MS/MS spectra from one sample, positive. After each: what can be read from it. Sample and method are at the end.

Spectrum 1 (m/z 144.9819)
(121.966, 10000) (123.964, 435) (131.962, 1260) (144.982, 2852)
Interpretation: Likely inorganic or metal-containing ion. RT 736 s.

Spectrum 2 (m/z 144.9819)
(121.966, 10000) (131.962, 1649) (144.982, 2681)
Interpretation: Likely inorganic or metal-containing ion. RT 737 s.

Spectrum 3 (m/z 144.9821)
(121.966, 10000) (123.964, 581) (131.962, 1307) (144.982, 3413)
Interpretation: Likely inorganic or metal-containing ion. RT 738 s.

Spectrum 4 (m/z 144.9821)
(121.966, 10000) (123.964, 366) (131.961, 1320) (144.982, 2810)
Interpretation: Likely inorganic or metal-containing ion. RT 738 s.

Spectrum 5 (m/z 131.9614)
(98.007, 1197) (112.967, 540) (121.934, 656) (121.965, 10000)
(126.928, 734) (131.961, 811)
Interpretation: Likely inorganic or metal-containing ion. This scan alone may not settle the call. RT 739 s.

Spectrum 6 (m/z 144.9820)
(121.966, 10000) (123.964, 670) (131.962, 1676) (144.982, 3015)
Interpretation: Likely inorganic or metal-containing ion. RT 739 s.

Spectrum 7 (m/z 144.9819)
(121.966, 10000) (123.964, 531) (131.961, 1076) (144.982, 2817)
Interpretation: Likely inorganic or metal-containing ion. RT 740 s.

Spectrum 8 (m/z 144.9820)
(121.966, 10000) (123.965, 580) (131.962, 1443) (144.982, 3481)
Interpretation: Likely inorganic or metal-containing ion. RT 741 s.

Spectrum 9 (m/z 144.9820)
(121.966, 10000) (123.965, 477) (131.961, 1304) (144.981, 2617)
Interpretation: Likely inorganic or metal-containing ion. RT 742 s.

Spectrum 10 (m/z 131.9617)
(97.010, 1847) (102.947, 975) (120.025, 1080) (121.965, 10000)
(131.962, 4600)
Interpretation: Likely inorganic or metal-containing ion. This scan alone may not settle the call. RT 742 s.

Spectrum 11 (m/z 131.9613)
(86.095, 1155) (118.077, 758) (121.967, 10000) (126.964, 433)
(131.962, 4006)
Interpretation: Likely inorganic or metal-containing ion. This scan alone may not settle the call. RT 743 s.

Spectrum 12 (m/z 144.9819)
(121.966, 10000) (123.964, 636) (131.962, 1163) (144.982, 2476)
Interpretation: Likely inorganic or metal-containing ion. RT 743 s.

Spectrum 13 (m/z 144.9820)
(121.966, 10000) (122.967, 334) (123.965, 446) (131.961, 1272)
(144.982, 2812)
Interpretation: Likely inorganic or metal-containing ion. RT 744 s.

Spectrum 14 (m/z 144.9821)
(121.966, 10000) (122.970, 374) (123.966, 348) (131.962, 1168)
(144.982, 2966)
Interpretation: Likely inorganic or metal-containing ion. RT 745 s.

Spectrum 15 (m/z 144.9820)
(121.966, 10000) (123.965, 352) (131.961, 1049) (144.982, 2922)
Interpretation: Likely inorganic or metal-containing ion. RT 746 s.

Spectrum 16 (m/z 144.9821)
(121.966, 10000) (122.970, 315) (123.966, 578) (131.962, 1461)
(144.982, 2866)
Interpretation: Likely inorganic or metal-containing ion. RT 747 s.

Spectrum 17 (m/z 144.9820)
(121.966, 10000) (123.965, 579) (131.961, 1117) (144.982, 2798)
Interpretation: Likely inorganic or metal-containing ion. RT 748 s.

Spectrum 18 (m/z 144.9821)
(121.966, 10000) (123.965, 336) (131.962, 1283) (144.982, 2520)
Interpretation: Likely inorganic or metal-containing ion. RT 748 s.

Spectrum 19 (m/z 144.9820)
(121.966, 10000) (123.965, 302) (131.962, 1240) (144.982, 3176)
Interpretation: Likely inorganic or metal-containing ion. RT 749 s.

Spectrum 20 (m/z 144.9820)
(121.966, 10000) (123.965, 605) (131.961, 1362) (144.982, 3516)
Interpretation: Likely inorganic or metal-containing ion. RT 751 s.

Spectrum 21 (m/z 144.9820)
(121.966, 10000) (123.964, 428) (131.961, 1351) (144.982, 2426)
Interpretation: Likely inorganic or metal-containing ion. RT 751 s.

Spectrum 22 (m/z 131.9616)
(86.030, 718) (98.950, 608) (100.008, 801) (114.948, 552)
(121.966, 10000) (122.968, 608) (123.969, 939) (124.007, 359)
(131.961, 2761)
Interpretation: Likely inorganic or metal-containing ion. This scan alone may not settle the call. RT 752 s.

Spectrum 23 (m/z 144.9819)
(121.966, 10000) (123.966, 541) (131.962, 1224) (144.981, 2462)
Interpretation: Likely inorganic or metal-containing ion. RT 752 s.

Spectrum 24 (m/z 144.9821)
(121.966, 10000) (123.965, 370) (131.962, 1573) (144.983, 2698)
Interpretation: Likely inorganic or metal-containing ion. RT 753 s.

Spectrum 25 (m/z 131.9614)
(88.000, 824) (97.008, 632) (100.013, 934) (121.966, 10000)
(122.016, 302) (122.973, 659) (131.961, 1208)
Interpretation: Likely inorganic or metal-containing ion. RT 753 s.

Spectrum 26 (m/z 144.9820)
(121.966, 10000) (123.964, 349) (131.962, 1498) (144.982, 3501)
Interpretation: Likely inorganic or metal-containing ion. RT 754 s.

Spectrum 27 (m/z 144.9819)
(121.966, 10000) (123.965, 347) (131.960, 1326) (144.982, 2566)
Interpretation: Likely inorganic or metal-containing ion. RT 755 s.

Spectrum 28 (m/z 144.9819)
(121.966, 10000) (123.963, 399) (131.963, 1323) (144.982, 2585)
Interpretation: Likely inorganic or metal-containing ion. RT 756 s.

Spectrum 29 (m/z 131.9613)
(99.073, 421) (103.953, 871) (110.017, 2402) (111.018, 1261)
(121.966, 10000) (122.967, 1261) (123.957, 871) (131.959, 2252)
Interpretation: Likely inorganic or metal-containing ion. RT 756 s.

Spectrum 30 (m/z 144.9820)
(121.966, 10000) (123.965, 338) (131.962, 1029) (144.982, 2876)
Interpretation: Likely inorganic or metal-containing ion. RT 756 s.

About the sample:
Source: Citrus sinensis
MS platform: maXis 4G
Sample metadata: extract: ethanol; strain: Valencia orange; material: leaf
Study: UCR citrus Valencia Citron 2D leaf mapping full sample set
